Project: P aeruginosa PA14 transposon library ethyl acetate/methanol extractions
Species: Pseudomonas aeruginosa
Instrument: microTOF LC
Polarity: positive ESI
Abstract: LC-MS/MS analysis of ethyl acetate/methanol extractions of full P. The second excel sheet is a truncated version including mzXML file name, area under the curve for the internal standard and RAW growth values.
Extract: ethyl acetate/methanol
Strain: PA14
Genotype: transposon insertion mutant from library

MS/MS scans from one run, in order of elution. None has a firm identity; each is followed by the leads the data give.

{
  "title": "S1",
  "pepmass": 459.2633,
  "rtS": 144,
  "peaks": [[263.1379,100],[360.1940,73,"C19H26N3O4+ (loss of C5H9NO)"],[169.1319,34,"C9H17N2O+"],[361.1908,32],[229.1563,24],[264.1378,22,"C18H18NO+ (loss of C6H17N3O4)"],[195.1089,20,"C5H15N4O4+"],[362.1902,18,"C22H24N3O2+ (loss of C2H11NO3)"],[315.1303,18,"C17H19N2O4+ (loss of C7H16N2O)"],[337.1478,11,"C15H21N4O5+ (loss of C9H14)"],[291.1201,10,"C16H19O5+ (loss of C8H16N4)"],[86.0967,10,"C5H12N+"],[180.0577,10],[341.1035,10],[72.0849,9],[183.1413,9],[342.1756,9],[110.0694,9,"C5H8N3+"],[213.1219,9,"C10H17N2O3+"],[246.1271,9,"C18H16N+"],[302.1705,9,"C13H24N3O5+ (loss of C11H11N)"],[348.1775,9,"C19H26NO5+ (loss of C5H9N3)"],[138.0897,9],[234.1531,9],[242.1399,9,"C12H20NO4+"],[233.1188,9,"C14H17O3+"],[280.1648,9,"C14H22N3O3+ (loss of C10H13NO2)"],[325.9944,9]]
}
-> Ion formula probably C24H35N4O5+. A better scan would help confirm this. Confidence 0.79.
Candidates for C24H34N4O5 [M+H]+, with the chance of each: CC(C)C(N)C(=O)N1CCCC1C(=O)N1CCCC1C(=O)NC(Cc1ccccc1)C(=O)O (in silico) (0.08); CC(C)C(NC(=O)C1CCCN1)C(=O)N1CCCC1C(=O)NC(Cc1ccccc1)C(=O)O (in silico) (0.03); CC(C)C(N)C(=O)N1CCCC1C(=O)NC(Cc1ccccc1)C(=O)N1CCCC1C(=O)O (in silico) (0.03); none of these (0.86)

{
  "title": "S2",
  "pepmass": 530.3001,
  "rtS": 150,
  "peaks": [[229.1533,100,"C11H21N2O3+"],[155.0817,35,"C7H11N2O2+"],[230.1552,26],[127.0852,18],[284.1105,16,"C13H18NO6+"],[383.2218,14],[465.2064,10],[324.2383,9],[399.1993,9,"C21H27N4O4+ (loss of C6H13NO2)"],[442.4927,9],[217.1313,9],[173.0795,8],[198.1350,8,"C8H16N5O+"],[211.0801,8],[238.0811,8,"C10H12N3O4+"],[285.0875,8],[298.1062,8],[323.1357,8],[326.2138,8,"C21H28NO2+"],[400.1888,8],[488.2538,8,"C24H34N5O6+ (loss of C3H6)"],[268.1140,7,"C20H14N+"],[372.1281,7,"C17H18N5O5+ (loss of C10H22O)"],[257.0934,7],[255.1654,7,"C8H23N4O5+"],[283.1714,7,"C19H23O2+"],[288.1376,7],[355.1849,7,"C17H27N2O6+ (loss of C10H13N3)"]]
}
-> Tentatively CCC(C)C(NC(=O)C1CCCN1C(=O)CNC(=O)C1CCCN1C(=O)C(N)Cc1ccccc1)C(=O)O or a related isomer (C27H39N5O6, [M+H]+). Likely class: Polypeptides. A better scan would help confirm this. Confidence 0.52.
Candidates for C27H39N5O6 [M+H]+, with the chance of each: CCC(C)C(NC(=O)C1CCCN1C(=O)CNC(=O)C1CCCN1C(=O)C(N)Cc1ccccc1)C(=O)O (0.33); CC(C)CC(NC(=O)C1CCCN1C(=O)CNC(=O)C1CCCN1C(=O)C(N)Cc1ccccc1)C(=O)O (in silico) (0.07); CCC(C)C(NC(=O)C1CCCN1C(=O)C(Cc1ccccc1)NC(=O)C1CCCN1C(=O)CN)C(=O)O (0.03); none of these (0.57)

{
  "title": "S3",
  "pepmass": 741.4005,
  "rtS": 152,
  "peaks": [[230.1154,100],[512.2864,56],[741.4001,49,"precursor"],[155.0810,43,"C7H11N2O2+"],[484.2961,42],[365.2194,37],[337.2237,35],[183.1469,31],[245.1309,28],[594.3302,28],[485.2948,22],[399.1992,22],[513.2886,19],[70.0678,15],[302.1520,15],[252.1323,14],[217.1384,13,"C7H17N6O2+"],[338.2238,11,"C21H28N3O+"],[366.2256,10],[156.0829,10],[211.1453,10,"C11H19N2O2+"],[120.0795,10,"C8H10N+"],[440.2534,9],[240.1657,9,"C7H22N5O4+"],[363.2068,8],[268.1693,8,"C18H22NO+"],[724.3731,8,"C36H50N7O9+ (loss of NH3)"],[127.0911,7]]
}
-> Tentatively CCC(C)C(NC(=O)C1CCCN1C(=O)CNC(=O)C1CCCN1C(=O)C(N)Cc1ccccc1)C(=O)N1CCCC1C(=O)NC(CC(N)=O)C(=O)O or a related isomer (C36H52N8O9, [M+H]+). Confidence 0.52.
Candidates for C36H52N8O9 [M+H]+, with the chance of each: CCC(C)C(NC(=O)C1CCCN1C(=O)CNC(=O)C1CCCN1C(=O)C(N)Cc1ccccc1)C(=O)N1CCCC1C(=O)NC(CC(N)=O)C(=O)O (0.52); CC(C)CC(NC(=O)C1CCCN1C(=O)CNC(=O)C1CCCN1C(=O)C(N)Cc1ccccc1)C(=O)N1CCCC1C(=O)NC(CC(N)=O)C(=O)O (in silico) (0.03); none of these (0.45)

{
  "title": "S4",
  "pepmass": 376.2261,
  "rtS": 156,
  "peaks": [[229.1532,100,"C11H21N2O3+ (loss of C9H9NO)"],[70.0671,33],[120.0817,33,"C8H10N+"],[185.1656,15,"C10H21N2O+ (loss of C10H9NO3)"],[263.1440,13,"C19H19O+ (loss of CH11N3O3)"],[179.0673,13],[230.1523,11],[124.0412,10,"C6H6NO2+"],[104.0556,9],[129.1107,9],[148.1149,9],[341.1159,8],[166.0744,8],[174.0283,8],[201.1248,8,"C9H17N2O3+ (loss of C11H13NO)"],[234.1047,8],[348.0970,8],[239.1399,8,"C12H19N2O3+ (loss of C8H11NO)"],[203.0442,7,"C10H7N2O3+ (loss of C10H23NO)"],[183.1422,7],[184.0398,7,"C11H6NO2+ (loss of C9H24N2O2)"],[338.1557,7],[351.2436,7],[226.1262,7],[270.0691,7],[274.0114,7],[332.1230,7],[94.0739,7]]
}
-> Ion formula probably C20H30N3O4+. A better scan would help confirm this. Confidence 0.70.
Candidates for C20H29N3O4 [M+H]+, with the chance of each: Phe-Pro-Ile, CCC(C)C(NC(=O)C1CCCN1C(=O)C(N)Cc1ccccc1)C(=O)O (0.14); Ile-Pro-Phe, CCC(C)C(N)C(=O)N1CCCC1C(=O)NC(Cc1ccccc1)C(=O)O (0.04); none of these (0.82)

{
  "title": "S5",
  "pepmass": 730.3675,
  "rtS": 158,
  "peaks": [[244.1645,100,"C11H22N3O3+"],[730.3651,38,"precursor"],[226.1526,21],[488.2896,19],[217.1320,17],[340.1230,16],[245.1346,15],[459.1960,14],[417.2012,10],[130.0829,10],[386.2018,10],[86.0968,9,"C5H12N+"],[275.0885,9],[263.1377,8],[489.2788,8],[359.1235,8],[147.1093,8],[167.0809,8,"C8H11N2O2+"],[663.8515,7],[678.4153,7],[70.0685,7],[244.0781,7],[392.2378,7],[632.2776,7,"C30H42N5O8S+ (loss of C5H10N2)"],[707.3387,7],[171.0477,6,"C8H11O2S+"],[373.2104,6],[664.3607,6]]
}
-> Likely formula C35H51N7O8S ([M+H]+, ion C35H52N7O8S+). Likely class: Polypeptides. A better scan would help confirm this. Confidence 0.92.
Candidates for C35H51N7O8S [M+H]+, with the chance of each: CSCCC(NC(=O)C1CCC(=O)N1)C(=O)N1CCCC1C(=O)NC(Cc1ccccc1)C(=O)N1CCCC1C(=O)NC(CCCCN)C(=O)O (in silico) (0.20); none of these (0.80)

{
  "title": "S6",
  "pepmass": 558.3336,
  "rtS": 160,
  "peaks": [[360.1931,100,"C19H26N3O4+ (loss of C10H18N2O2)"],[263.1395,83,"C14H19N2O3+"],[264.1418,20],[361.1956,17],[199.1411,11],[171.1498,7,"C9H19N2O+"],[70.0681,4],[167.1147,4],[362.2019,3],[296.1889,3],[195.1117,3],[166.0828,2],[327.2109,2],[72.0825,2],[265.1432,2]]
}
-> Likely CC(C)C(N)C(=O)NC(C(=O)N1CCCC1C(=O)N1CCCC1C(=O)NC(Cc1ccccc1)C(=O)O)C(C)C or a close isomer (C29H43N5O6, [M+H]+). Likely class: Polypeptides. Confidence 0.78.
Candidates for C29H43N5O6 [M+H]+, with the chance of each: CC(C)C(N)C(=O)NC(C(=O)N1CCCC1C(=O)N1CCCC1C(=O)NC(Cc1ccccc1)C(=O)O)C(C)C (0.78); none of these (0.22)

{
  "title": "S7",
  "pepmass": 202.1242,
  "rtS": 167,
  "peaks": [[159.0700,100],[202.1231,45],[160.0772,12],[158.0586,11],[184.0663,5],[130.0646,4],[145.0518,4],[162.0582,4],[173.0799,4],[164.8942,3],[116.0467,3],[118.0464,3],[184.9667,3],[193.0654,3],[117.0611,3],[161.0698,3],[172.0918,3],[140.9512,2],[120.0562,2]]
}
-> Composition C13H16NO+; not identified further. Much of the strong signal is not assigned to this ion.

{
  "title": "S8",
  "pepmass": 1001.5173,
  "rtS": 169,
  "peaks": [[594.3227,100],[337.2226,90],[230.1129,75],[365.2153,67],[233.1246,28],[252.1377,27,"C17H18NO+"],[183.1478,26],[229.1590,25,"C16H21O+"],[595.3375,24],[261.1208,23],[245.1289,20],[136.0757,19,"C8H10NO+"],[302.1942,18],[338.2253,18],[408.1766,18],[562.2699,15],[772.4067,15],[552.2640,13],[744.4075,13],[390.1772,11],[996.5262,11],[156.0851,10],[530.3117,10],[505.2428,10],[477.2419,9],[217.1329,9,"C13H17N2O+"],[240.1676,9],[741.3935,8]]
}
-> Likely formula C50H68N10O12 ([M+H]+, ion C50H69N10O12+). Likely class: Carboxylic acids and derivatives. Confidence 0.88.
Candidates for C50H68N10O12 [M+H]+, with the chance of each: CCC(C)C(NC(=O)C1CCCN1C(=O)CNC(=O)C1CCCN1C(=O)C(Cc1ccccc1)NC(=O)C1CCCN1C(=O)C(N)Cc1ccc(O)cc1)C(=O)N1CCCC1C(=O)NC(CC(N)=O)C(=O)O (0.38); none of these (0.62)

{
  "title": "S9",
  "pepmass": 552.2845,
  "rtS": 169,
  "peaks": [[439.1957,100],[229.1512,35,"C9H22N2NaO3+"],[342.1439,26],[440.2002,22],[296.1345,20],[70.0677,15],[155.0834,13],[324.2183,12],[211.1435,11],[230.1552,10],[327.2046,9],[438.2130,8],[183.1503,7,"C10H19N2O+"],[217.0672,7],[156.0772,7],[256.1438,6],[199.0692,6],[343.1392,6],[324.1409,6],[463.2036,6],[337.2239,6],[441.1841,6],[234.1243,5],[420.2146,5],[421.2867,5,"C25H38N2NaO2+ (loss of C2HN3O4)"],[487.1558,5],[160.9238,5],[173.1047,5]]
}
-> Likely formula C27H39N5O6 ([M+Na]+, ion C27H39N5NaO6+). Another ion of the same compound would help confirm this. Confidence 0.72.

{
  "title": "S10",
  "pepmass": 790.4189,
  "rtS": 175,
  "peaks": [[383.2285,100],[229.1549,40,"C11H21N2O3+"],[233.1290,26,"C13H17N2O2+"],[286.1761,25],[261.1224,25],[530.3022,17],[790.4172,17,"precursor"],[230.1488,16,"C10H20N3O3+"],[384.2299,15],[408.1980,13],[365.2133,10],[120.0822,8,"C8H10N+"],[385.2256,7],[252.1301,7,"C7H18N5O5+"],[217.1347,6,"C13H17N2O+"],[479.1000,5,"C21H15N6O8+"],[509.7670,5],[155.0770,5],[319.1493,5],[137.0733,5],[502.4968,5],[269.1510,5],[433.2098,5],[511.2216,5],[245.1213,4],[262.1247,4],[116.0691,4],[390.1784,4]]
}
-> Tentatively CCC(C)C(NC(=O)C1CCCN1C(=O)CNC(=O)C1CCCN1C(=O)C(Cc1ccccc1)NC(=O)C1CCCN1C(=O)C(N)Cc1ccc(O)cc1)C(=O)O or a related isomer (C41H55N7O9, [M+H]+). Confidence 0.65.
Candidates for C41H55N7O9 [M+H]+, with the chance of each: CCC(C)C(NC(=O)C1CCCN1C(=O)CNC(=O)C1CCCN1C(=O)C(Cc1ccccc1)NC(=O)C1CCCN1C(=O)C(N)Cc1ccc(O)cc1)C(=O)O (0.65); none of these (0.35)

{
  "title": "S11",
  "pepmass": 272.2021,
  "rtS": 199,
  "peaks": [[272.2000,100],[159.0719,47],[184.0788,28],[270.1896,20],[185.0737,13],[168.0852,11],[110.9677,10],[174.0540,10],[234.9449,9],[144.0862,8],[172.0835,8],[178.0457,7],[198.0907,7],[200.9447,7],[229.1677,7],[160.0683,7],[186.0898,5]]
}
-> Ion formula probably C18H26NO+. A better scan would help confirm this. Much of the strong signal is not assigned to this ion.

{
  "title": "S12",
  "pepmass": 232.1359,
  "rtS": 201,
  "peaks": [[159.0692,100],[232.1321,95,"precursor"],[158.0622,29],[160.0684,29],[186.0912,26,"C12H12NO+ (loss of C2H6O)"],[162.0557,22,"C9H8NO2+ (loss of C5H10)"],[172.0770,14,"C11H10NO+ (loss of C3H8O)"],[175.0610,13],[144.0469,8],[213.1223,8],[154.0690,8],[117.0579,8],[130.0612,8],[187.0874,8],[215.1182,7],[146.0564,7],[161.9604,7],[173.0795,6],[176.0691,6,"C10H10NO2+ (loss of C4H8)"],[184.0831,6],[145.0551,6],[230.1426,6],[131.0735,5],[201.0797,5],[163.0515,4]]
}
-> Likely formula C14H17NO2 ([M+H]+, ion C14H18NO2+). Likely class: Quinolines and derivatives. Confidence 0.81.
Candidates for C14H17NO2 [M+H]+, with the chance of each: 1-hydroxy-2-pentylquinolin-4-one, CCCCCc1cc(=O)c2ccccc2n1O (0.39); none of these (0.61)

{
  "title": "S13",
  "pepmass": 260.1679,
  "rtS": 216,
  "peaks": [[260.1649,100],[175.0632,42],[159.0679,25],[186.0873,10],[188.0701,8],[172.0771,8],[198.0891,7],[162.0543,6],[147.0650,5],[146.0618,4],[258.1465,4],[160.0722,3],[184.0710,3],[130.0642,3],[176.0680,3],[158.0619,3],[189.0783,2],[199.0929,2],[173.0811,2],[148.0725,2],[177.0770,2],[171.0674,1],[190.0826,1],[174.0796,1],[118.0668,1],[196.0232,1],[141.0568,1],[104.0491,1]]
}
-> Likely calcium adduct ion: CaC15H26N+. Confidence 0.70.

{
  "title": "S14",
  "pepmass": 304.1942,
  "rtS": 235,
  "peaks": [[286.1804,100,"C18H24NO2+ (loss of H2O)"],[159.0672,27],[287.1830,22],[198.0924,16],[304.1931,15,"precursor"],[184.0783,13],[174.0535,7,"C10H8NO2+ (loss of C8H18O)"],[176.0737,7],[172.0704,7],[158.0566,6],[160.0732,5],[173.0878,5],[171.0644,4],[251.8972,3],[183.0622,3],[212.1058,3],[178.0792,3],[109.1020,3],[202.0899,3],[162.0617,3],[132.0384,3],[116.0601,2],[123.1341,2],[185.0840,2],[288.1885,2],[145.0513,2],[151.0459,2],[221.0480,2]]
}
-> Ion formula probably C18H26NO3+. Confidence 0.61.

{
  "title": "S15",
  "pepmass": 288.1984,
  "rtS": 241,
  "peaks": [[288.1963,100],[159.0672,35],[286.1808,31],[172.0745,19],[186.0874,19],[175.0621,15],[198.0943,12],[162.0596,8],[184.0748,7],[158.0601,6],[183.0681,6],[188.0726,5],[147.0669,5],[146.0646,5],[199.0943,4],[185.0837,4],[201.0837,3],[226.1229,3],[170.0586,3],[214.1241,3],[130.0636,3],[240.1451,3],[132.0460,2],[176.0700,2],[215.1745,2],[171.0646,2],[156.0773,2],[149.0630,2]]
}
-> Composition C18H26NO2+; not identified further.
